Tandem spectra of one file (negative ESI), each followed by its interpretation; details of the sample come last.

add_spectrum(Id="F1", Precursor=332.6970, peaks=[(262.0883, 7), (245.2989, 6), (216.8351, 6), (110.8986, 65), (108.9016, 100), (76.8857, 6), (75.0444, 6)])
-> Likely inorganic or metal-containing ion. This scan alone may not settle the call. It comes off at 0.2 min. CE 35.

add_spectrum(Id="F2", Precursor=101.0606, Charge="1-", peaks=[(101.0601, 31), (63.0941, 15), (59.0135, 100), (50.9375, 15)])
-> Tentative composition C5H9O2-. It comes off at 0.2 min. CE 35.
Peaks:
- 59.0135: C2H3O2- (loss of C3H6)
- 101.0601: precursor

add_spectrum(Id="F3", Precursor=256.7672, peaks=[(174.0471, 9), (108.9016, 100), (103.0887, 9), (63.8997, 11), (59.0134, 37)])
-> Likely inorganic or metal-containing ion. This scan alone may not settle the call. It comes off at 0.2 min. CE 35.

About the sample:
Species: Vibrio cholerae
Acquired on: Thermo Fusion Orbitrap
Material: bacterial cells
Method: hilic neg
Strain: N16961 background
Sample: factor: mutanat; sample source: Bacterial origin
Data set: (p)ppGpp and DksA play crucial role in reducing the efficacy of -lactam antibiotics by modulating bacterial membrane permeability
